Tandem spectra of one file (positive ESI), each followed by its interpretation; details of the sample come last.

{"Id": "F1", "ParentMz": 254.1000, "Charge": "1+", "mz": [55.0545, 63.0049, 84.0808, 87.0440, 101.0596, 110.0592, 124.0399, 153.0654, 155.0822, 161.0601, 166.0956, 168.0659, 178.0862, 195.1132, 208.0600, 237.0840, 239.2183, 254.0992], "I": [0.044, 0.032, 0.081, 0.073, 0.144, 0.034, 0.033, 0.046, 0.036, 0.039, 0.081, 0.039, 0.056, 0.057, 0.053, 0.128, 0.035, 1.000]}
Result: C10H17NNaO5+; most likely C10H17NO5 as [M+Na]+. No structure assigned. This ion alone may not settle the call. (p = 0.73). Elutes at 0.4 min.
Fragment ions: 55.0545 = C4H7+ | 84.0808 = C5H10N+ | 87.0440 = C4H7O2+ | 101.0596 = C5H9O2+ | 110.0592 = C6H8NO+ | 124.0399 = C6H6NO2+ | 161.0601 = C10H9O2+ (H8NNaO3 lost) | 168.0659 = C8H10NO3+ (C2H7NaO2 lost) | 178.0862 = C10H12NO2+ (H5NaO3 lost) | 254.0992 = C10H17NNaO5+ (precursor)

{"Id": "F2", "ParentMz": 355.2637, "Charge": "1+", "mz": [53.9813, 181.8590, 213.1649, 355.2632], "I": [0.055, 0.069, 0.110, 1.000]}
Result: Ion formula probably C24H35O2+. A better scan would help confirm this. Elutes at 3.8 min.

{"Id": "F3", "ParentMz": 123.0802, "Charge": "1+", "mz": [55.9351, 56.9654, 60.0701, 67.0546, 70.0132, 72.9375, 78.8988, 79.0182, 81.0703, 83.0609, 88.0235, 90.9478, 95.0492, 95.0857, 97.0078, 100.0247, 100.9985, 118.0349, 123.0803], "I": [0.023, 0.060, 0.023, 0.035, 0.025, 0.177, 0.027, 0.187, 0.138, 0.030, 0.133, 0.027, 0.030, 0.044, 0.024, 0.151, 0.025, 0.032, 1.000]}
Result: C8H11O+; most likely C8H10O as [M+H]+. No structure assigned. Elutes at 3.9 min.

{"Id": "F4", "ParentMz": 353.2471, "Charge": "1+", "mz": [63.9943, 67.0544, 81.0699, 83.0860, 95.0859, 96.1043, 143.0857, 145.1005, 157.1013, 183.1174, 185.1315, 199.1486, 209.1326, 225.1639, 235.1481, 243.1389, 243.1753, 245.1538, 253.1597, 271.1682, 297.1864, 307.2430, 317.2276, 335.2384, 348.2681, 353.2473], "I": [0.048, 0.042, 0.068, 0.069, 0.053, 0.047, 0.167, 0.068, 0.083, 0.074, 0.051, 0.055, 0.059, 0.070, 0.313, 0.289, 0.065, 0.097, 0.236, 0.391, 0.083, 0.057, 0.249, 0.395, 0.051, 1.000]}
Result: Ion formula C24H33O2+; adduct and structure open. Class: Steroids and steroid derivatives. (p = 0.99). Elutes at 4.6 min.
Fragment ions: 63.9943 = C4O+• | 67.0544 = C5H7+ | 81.0699 = C6H9+ | 83.0860 = C6H11+ | 95.0859 = C7H11+ | 143.0857 = C11H11+ | 145.1005 = C11H13+ | 157.1013 = C12H13+ | 183.1174 = C14H15+ | 185.1315 = C14H17+ | 199.1486 = C15H19+ | 209.1326 = C16H17+ | 225.1639 = C17H21+ | 235.1481 = C18H19+ | 245.1538 = C16H21O2+ | 271.1682 = C18H23O2+ (C6H10 lost) | 353.2473 = C24H33O2+ (precursor)

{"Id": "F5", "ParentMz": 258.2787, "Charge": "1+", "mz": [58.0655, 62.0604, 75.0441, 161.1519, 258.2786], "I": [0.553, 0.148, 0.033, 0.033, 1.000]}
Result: C16H36NO+; most likely C16H35NO as [M+H]+. No structure assigned. (p = 0.71). Elutes at 6.2 min.
Fragment ions: 58.0655 = C3H8N+ | 62.0604 = C2H8NO+ | 258.2786 = C16H36NO+ (precursor)

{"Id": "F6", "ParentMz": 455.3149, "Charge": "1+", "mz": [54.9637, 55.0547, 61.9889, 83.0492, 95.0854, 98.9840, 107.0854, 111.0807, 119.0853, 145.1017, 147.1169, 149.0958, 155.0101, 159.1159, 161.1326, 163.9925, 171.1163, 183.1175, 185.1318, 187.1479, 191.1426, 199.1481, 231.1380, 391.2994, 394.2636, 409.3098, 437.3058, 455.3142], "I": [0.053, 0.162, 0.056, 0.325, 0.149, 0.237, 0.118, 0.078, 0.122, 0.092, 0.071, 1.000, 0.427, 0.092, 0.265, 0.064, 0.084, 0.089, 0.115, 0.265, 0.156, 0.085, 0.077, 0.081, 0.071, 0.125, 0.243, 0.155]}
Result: Ion formula probably C29H43O4+. (p = 0.86). Elutes at 6.5 min.
Candidates for C29H42O4 [M+H]+, with the chance of each: CC1(C)CCC2(C(=O)O)CCC3C(=CC(=O)C4C3(C)CCC3C(C)(C)C(=O)CCC34C)C2C1, p=0.11 | CC1C(=O)CCC2(C)C3=CC(=O)C4C5CC(C)(C)CCC5(C(=O)O)CCC4(C)C3(C)CCC12, p=0.04 | not listed, p=0.85
Fragment ions: 55.0547 = C4H7+ | 83.0492 = C5H7O+ | 95.0854 = C7H11+ | 107.0854 = C8H11+ | 111.0807 = C7H11O+ | 119.0853 = C9H11+ | 145.1017 = C11H13+ | 147.1169 = C11H15+ | 149.0958 = C10H13O+ | 159.1159 = C12H15+ | 161.1326 = C12H17+ | 171.1163 = C13H15+ | 183.1175 = C14H15+ | 185.1318 = C14H17+ | 187.1479 = C14H19+ | 191.1426 = C13H19O+ | 199.1481 = C15H19+ | 231.1380 = C15H19O2+ | 391.2994 = C28H39O+ (CH2O2 + H2O lost) | 409.3098 = C28H41O2+ (CH2O2 lost) | 437.3058 = C29H41O3+ (H2O lost) | 455.3142 = C29H43O4+ (precursor)

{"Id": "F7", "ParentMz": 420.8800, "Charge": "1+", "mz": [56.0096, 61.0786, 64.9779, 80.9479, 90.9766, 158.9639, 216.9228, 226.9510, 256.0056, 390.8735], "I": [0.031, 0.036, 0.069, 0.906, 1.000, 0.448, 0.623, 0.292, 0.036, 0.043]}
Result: Likely inorganic or metal-containing ion. (p = 0.80). Elutes at 11.8 min.

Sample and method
Organism or sample type: Rattus norvegicus
Acquired on: Q Exactive
Study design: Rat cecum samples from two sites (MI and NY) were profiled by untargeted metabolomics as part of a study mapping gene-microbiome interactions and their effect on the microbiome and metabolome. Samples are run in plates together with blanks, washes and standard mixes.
Material: cecum
Method: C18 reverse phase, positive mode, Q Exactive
Setting: site MI
Extract: 50% MeOH
Study: CMI - SEED - Cecum Metabolomics
